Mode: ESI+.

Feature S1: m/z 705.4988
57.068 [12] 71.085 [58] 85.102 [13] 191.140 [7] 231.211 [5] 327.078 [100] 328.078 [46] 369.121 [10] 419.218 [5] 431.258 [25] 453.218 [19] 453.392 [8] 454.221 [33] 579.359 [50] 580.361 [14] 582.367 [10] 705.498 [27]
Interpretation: Best ion formula, uncertain: C45H70O4P+. Retention time: 18.1 min.
Ranked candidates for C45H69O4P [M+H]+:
tris(4-nonylphenyl) phosphate, CCCCCCCCCc1ccc(OP(=O)(Oc2ccc(CCCCCCCCC)cc2)Oc2ccc(CCCCCCCCC)cc2)cc1, p=0.09
tris(2-nonylphenyl) phosphate, CCCCCCCCCc1ccccc1OP(=O)(Oc1ccccc1CCCCCCCCC)Oc1ccccc1CCCCCCCCC, p=0.08
tris[2-(7-methyloctyl)phenyl] phosphate, CC(C)CCCCCCc1ccccc1OP(=O)(Oc1ccccc1CCCCCCC(C)C)Oc1ccccc1CCCCCCC(C)C, p=0.04
something else, p=0.79

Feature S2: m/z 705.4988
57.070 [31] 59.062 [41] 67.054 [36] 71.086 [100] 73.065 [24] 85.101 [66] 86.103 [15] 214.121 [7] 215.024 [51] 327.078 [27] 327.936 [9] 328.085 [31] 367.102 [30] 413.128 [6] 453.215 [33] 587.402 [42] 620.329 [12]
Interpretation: Best ion formula, uncertain: C45H70O4P+. Retention time: 18.1 min.
Ranked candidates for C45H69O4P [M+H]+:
tris(2-nonylphenyl) phosphate, CCCCCCCCCc1ccccc1OP(=O)(Oc1ccccc1CCCCCCCCC)Oc1ccccc1CCCCCCCCC, p=0.14
something else, p=0.86

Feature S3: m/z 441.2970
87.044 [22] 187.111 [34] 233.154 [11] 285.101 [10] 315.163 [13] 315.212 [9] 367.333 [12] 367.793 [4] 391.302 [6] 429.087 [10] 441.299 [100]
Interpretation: Best ion formula, uncertain: C26H42NaO4+. Class: Benzene and substituted derivatives. This scan alone may not settle the call. Retention time: 18.1 min.
Ranked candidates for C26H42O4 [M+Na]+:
Diisononyl phthalate, CC(C)CCCCCCOC(=O)c1ccccc1C(=O)OCCCCCCC(C)C, p=0.30
Bis(3,5,5-trimethylhexyl) phthalate, CC(CCOC(=O)c1ccccc1C(=O)OCCC(C)CC(C)(C)C)CC(C)(C)C, p=0.03
something else, p=0.67

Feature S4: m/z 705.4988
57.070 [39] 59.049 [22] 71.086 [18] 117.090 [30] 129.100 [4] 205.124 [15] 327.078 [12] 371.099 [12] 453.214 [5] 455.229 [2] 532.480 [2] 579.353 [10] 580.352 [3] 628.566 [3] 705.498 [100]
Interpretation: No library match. No confident formula. Low-mass fragments fit 71.086 C5H11+, 59.049 C3H7O+, 57.070 C4H9+. Retention time: 18.1 min.

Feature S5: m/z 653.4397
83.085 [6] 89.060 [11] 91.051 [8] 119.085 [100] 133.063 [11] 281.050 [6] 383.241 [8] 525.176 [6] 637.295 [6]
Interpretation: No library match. No confident formula. Low-mass fragments fit 119.085 C9H11+, 89.060 C4H9O2+, 83.085 C6H11+. Retention time: 18.1 min.

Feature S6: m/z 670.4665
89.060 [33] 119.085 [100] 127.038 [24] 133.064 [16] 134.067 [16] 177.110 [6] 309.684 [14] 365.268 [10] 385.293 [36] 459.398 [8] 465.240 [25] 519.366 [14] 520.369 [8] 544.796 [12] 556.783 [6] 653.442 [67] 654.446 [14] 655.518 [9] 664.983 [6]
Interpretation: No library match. Formula candidates: C40H64NO7+, score 0.69. Mass differences fit NH3 to 653.442. Low-mass fragments fit 119.085 C9H11+, 89.060 C4H9O2+. Commonly read as 89.060 (polyethylene glycol unit), though other structures fit. Retention time: 18.1 min.

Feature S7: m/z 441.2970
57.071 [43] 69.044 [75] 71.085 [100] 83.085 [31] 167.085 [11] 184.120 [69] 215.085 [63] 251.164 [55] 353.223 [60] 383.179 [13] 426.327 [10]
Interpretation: Best ion formula, uncertain: C26H42NaO4+. Class: Benzene and substituted derivatives. This scan alone may not settle the call. Retention time: 18.1 min.
Ranked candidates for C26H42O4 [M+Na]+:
Diisononyl phthalate, CC(C)CCCCCCOC(=O)c1ccccc1C(=O)OCCCCCCC(C)C, p=0.30
Bis(3,5,5-trimethylhexyl) phthalate, CC(CCOC(=O)c1ccccc1C(=O)OCCC(C)CC(C)(C)C)CC(C)(C)C, p=0.03
something else, p=0.67

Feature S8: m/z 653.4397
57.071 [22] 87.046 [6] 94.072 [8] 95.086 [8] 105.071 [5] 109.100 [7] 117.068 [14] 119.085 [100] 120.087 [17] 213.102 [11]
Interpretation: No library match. No confident formula. Low-mass fragments fit 119.085 C9H11+, 105.071 C8H9+, 95.086 C7H11+, 57.071 C4H9+. Retention time: 18.1 min.

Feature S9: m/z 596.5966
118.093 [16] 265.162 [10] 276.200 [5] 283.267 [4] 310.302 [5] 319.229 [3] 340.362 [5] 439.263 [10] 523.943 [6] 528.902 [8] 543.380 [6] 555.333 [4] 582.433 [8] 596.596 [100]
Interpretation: Best ion formula, uncertain: C38H78NO3+. This scan alone may not settle the call. Retention time: 18.1 min.

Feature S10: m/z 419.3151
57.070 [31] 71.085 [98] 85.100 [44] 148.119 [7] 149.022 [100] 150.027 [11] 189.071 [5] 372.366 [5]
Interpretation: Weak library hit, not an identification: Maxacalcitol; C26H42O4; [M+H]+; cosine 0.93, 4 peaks. Formula candidates: C26H43O4+, score 0.84. The first would be C26H42O4 as [M+H]+. Low-mass fragments fit 85.100 C6H13+, 71.085 C5H11+, 57.070 C4H9+. Retention time: 18.1 min.

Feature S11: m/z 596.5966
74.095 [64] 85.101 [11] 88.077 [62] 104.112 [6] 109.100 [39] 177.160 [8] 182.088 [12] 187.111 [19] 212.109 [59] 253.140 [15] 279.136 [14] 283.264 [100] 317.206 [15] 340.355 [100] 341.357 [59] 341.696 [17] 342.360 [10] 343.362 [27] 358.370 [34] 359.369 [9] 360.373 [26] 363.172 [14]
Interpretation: Composition C38H78NO3+; not identified further. This scan alone may not settle the call. Retention time: 18.1 min.

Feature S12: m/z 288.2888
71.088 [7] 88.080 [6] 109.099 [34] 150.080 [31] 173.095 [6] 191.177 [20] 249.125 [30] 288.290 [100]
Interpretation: Best ion formula, uncertain: C17H38NO2+. Retention time: 18.1 min.

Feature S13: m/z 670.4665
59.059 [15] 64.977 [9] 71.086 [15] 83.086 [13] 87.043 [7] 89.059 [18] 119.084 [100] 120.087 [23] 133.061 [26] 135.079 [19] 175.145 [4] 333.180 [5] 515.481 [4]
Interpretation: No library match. No confident formula. Low-mass fragments fit 89.059 C4H9O2+, 87.043 C4H7O2+, 83.086 C6H11+, 71.086 C5H11+, 59.059 C2H7N2+. Commonly read as 89.059 (polyethylene glycol unit), though other structures fit. Retention time: 18.1 min.

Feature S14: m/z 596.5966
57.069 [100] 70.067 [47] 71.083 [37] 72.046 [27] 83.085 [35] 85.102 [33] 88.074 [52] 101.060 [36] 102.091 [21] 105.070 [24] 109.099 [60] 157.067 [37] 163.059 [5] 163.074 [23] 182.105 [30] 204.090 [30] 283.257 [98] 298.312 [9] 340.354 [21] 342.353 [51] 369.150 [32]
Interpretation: Best ion formula, uncertain: C38H78NO3+. Much of the strong signal is not assigned to this ion. Retention time: 18.1 min.

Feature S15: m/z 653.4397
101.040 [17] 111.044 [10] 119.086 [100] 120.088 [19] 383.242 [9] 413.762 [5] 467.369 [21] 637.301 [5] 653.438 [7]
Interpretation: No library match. No confident formula. Low-mass fragments fit 119.086 C9H11+, 111.044 C6H7O2+. Retention time: 18.1 min.

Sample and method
Listed for the study as a whole: Tolypocladium inflatum, Tolypocladium geodes, Tolypocladium cylindrosporum, Tolypocladium tundrense
MS platform: 6545 Q-TOF LC/MS
Preparation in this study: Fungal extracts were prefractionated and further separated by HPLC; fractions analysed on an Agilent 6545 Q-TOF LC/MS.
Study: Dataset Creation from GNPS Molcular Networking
